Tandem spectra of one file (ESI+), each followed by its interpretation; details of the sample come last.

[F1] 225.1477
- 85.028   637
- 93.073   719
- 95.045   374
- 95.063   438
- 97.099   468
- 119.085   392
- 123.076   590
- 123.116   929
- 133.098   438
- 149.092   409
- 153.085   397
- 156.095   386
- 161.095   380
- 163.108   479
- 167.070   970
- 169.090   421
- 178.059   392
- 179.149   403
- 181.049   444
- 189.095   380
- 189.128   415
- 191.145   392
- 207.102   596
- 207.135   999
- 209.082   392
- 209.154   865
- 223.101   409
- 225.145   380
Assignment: Composition C13H21O3+; not identified further. A better scan would help confirm this. Much of the strong signal is not assigned to this ion. Retention time: 3.0 min.

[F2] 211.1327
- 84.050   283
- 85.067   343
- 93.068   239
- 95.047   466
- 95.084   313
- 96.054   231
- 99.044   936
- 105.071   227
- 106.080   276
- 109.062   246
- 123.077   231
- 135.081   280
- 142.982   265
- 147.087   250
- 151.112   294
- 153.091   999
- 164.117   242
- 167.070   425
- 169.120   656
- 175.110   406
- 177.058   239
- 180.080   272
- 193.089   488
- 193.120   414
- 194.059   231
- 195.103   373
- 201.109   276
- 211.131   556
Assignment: Composition C12H19O3+; not identified further. Much of the strong signal is not assigned to this ion. Retention time: 3.0 min.

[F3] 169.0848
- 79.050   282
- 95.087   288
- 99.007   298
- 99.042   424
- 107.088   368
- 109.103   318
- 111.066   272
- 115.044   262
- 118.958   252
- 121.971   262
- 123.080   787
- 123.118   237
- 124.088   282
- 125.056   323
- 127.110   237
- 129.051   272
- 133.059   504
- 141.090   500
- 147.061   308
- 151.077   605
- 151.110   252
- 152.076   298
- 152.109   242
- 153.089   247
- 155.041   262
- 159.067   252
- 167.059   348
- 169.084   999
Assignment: Precursor loses CO to 141.090, CH2O2 to 123.080. Retention time: 3.0 min.

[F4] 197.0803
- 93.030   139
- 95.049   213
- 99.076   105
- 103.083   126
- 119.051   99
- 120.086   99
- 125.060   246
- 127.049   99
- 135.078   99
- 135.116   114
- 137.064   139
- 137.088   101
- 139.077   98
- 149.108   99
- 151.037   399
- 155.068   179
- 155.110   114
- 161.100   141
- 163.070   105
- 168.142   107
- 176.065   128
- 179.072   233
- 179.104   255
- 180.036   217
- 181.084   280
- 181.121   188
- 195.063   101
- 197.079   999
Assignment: Precursor loses C2H6O to 151.037. Retention time: 3.0 min.

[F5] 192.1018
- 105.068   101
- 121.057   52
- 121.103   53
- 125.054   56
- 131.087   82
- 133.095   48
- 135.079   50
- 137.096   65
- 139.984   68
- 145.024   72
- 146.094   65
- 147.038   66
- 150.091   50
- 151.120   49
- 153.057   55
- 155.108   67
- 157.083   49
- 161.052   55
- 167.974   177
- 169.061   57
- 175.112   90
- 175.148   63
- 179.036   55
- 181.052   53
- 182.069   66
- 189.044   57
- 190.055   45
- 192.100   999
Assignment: Precursor loses C2H2O to 150.091. Small ions: 131.087 C10H11+. Retention time: 3.0 min.

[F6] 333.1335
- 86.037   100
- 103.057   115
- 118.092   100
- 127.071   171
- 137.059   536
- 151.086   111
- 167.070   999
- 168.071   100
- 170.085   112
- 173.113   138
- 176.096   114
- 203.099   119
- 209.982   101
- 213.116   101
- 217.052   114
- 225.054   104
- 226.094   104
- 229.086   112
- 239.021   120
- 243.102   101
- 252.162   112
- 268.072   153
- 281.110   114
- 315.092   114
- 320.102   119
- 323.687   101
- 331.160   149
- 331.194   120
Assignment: Ion formula probably C18H21O6+. Retention time: 3.0 min.

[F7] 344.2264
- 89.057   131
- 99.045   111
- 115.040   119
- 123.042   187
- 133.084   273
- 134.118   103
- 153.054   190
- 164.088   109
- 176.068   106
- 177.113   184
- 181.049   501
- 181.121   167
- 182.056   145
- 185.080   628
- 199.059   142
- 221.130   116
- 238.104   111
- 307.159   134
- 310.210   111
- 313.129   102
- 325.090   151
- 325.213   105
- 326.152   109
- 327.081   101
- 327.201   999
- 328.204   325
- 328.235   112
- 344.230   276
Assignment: Small ions: 134.118 C6H16NO2+, 115.040 C5H7O3+, 99.045 C5H7O2+. Retention time: 3.1 min.

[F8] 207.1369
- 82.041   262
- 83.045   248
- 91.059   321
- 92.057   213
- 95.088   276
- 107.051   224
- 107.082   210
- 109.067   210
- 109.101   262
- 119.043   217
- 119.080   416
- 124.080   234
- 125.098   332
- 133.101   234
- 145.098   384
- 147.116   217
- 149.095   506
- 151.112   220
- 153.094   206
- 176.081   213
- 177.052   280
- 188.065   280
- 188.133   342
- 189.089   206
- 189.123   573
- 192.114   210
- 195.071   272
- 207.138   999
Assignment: Composition C13H19O2+; not identified further. A better scan would help confirm this. Much of the strong signal is not assigned to this ion. Retention time: 3.1 min.

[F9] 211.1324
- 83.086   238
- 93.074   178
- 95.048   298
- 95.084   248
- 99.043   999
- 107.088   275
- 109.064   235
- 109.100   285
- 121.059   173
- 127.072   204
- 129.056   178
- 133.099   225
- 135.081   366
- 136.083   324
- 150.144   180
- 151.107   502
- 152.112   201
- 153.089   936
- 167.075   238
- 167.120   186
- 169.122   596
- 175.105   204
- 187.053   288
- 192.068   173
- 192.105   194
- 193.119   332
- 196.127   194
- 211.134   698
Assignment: Ion formula probably C12H19O3+. Much of the strong signal is not assigned to this ion. Retention time: 3.1 min.

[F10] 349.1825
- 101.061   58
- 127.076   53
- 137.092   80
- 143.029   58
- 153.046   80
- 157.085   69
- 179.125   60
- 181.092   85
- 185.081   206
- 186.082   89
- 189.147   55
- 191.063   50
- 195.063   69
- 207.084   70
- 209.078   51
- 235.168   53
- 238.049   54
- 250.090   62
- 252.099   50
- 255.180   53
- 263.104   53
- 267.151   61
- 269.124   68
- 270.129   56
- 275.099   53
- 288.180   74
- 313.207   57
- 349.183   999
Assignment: Precursor loses HCl to 313.207. Small ions: 127.076 C7H11O2+, 101.061 C5H9O2+. Retention time: 3.1 min.

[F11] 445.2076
- 111.046   67
- 156.102   43
- 159.119   57
- 167.113   52
- 169.083   51
- 175.073   92
- 187.113   87
- 189.090   65 = C12H13O2+
- 193.086   85 = C11H13O3+
- 199.114   78
- 201.125   45
- 203.110   48
- 209.113   44
- 211.107   69
- 212.116   66
- 219.142   39
- 229.122   111 = C15H17O2+
- 235.133   70 = C14H19O3+
- 247.132   227 = C15H19O3+
- 248.136   70
- 255.122   50 = C13H19O5+
- 263.130   43
- 265.143   999 = C15H21O4+
- 266.149   164
- 283.157   51
- 443.234   54
- 443.346   54
- 445.207   46 = precursor
Assignment: [M+H]+ of C21H32O10; a weak lead is dihydrophaseic acid 4-O-glucoside, CC(C=CC1(O)C2(C)COC1(C)CC(OC1OC(CO)C(O)C(O)C1O)C2)=CC(=O)O or something close to it. A better scan would help confirm this. Retention time: 3.1 min.
Possible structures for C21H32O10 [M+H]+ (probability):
dihydrophaseic acid 4-O-glucoside, CC(C=CC1(O)C2(C)COC1(C)CC(OC1OC(CO)C(O)C(O)C1O)C2)=CC(=O)O (50%)
something else (50%)

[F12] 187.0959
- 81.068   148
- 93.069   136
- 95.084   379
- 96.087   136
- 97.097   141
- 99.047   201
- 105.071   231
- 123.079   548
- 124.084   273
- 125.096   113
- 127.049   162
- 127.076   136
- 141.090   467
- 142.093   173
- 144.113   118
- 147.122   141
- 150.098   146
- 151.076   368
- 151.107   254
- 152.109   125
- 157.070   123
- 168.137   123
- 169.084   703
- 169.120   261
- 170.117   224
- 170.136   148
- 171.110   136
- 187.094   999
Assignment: Precursor loses H2O to 169.084, CH2O2 to 141.090, CH2O2 + H2O to 123.079. Small ions: 127.076 C7H11O2+. Retention time: 3.1 min.

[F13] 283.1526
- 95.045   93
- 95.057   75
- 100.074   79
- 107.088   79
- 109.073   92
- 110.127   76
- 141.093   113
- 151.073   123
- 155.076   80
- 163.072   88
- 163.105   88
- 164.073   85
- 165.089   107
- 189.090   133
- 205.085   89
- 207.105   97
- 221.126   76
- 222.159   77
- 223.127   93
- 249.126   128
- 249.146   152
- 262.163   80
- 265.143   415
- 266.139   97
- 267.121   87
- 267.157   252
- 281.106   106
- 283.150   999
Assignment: Unknown. Retention time: 3.1 min.

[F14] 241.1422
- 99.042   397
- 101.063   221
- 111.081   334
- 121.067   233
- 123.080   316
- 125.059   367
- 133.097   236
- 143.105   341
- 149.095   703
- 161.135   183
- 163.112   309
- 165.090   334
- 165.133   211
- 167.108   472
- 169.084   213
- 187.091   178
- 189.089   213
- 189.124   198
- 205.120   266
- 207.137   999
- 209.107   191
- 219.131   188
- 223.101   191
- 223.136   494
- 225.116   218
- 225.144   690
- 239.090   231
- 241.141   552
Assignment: Precursor loses 2 H2O to 205.120. Small ions: 163.112 C11H15O+. Retention time: 3.1 min.

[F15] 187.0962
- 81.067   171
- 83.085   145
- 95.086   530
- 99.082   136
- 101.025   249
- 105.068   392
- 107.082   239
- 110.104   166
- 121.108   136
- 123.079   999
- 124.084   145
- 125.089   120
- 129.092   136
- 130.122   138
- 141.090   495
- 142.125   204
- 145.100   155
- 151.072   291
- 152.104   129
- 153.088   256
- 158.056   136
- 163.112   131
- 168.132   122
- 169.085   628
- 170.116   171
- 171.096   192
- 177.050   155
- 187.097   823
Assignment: Ion C9H15O4+, likely [M+H]+ of C9H14O4; structure open. Much of the strong signal is not assigned to this ion. Retention time: 3.1 min.

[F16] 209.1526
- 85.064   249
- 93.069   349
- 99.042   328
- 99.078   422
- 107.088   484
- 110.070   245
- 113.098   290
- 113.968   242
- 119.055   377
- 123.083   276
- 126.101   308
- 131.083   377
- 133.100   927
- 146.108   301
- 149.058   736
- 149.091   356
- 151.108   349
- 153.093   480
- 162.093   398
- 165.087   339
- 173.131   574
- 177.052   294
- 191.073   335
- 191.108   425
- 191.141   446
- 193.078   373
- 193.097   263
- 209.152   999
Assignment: Composition C13H21O2+; not identified further. A better scan would help confirm this. Retention time: 3.1 min.

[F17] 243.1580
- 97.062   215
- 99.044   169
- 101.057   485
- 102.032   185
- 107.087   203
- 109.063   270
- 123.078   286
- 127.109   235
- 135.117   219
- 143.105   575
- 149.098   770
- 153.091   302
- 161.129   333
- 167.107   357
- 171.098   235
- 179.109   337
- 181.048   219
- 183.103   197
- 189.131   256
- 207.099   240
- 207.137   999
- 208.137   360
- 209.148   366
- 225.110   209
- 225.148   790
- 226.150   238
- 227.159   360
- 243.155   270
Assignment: Ion formula probably C13H23O4+. A better scan would help confirm this. Much of the strong signal is not assigned to this ion. Retention time: 3.1 min.

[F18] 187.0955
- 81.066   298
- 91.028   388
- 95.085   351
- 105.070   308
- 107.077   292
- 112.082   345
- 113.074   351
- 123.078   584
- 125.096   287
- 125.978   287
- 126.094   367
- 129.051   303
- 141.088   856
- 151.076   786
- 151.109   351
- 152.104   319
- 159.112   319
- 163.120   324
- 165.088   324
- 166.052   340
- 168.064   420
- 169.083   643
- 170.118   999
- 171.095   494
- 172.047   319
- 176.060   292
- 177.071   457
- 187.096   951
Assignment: Composition C9H15O4+; not identified further. A better scan would help confirm this. Much of the strong signal is not assigned to this ion. Retention time: 3.2 min.

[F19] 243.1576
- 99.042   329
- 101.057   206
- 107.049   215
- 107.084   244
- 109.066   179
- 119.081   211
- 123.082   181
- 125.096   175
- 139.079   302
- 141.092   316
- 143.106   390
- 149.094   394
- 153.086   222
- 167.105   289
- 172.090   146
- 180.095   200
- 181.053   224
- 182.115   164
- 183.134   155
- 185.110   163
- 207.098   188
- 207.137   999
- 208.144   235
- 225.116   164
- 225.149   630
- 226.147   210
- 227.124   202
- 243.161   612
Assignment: Precursor loses 2 H2O to 207.137. Small ions: 141.092 C8H13O2+. Retention time: 3.2 min.

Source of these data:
Listed for the study as a whole: Homo sapiens, environmental samples
Mass spectrometer: maXis
Preparation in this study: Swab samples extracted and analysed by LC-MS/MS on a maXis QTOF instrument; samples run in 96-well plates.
Material: house floor surface
Title: Amazon skin and environmental samples
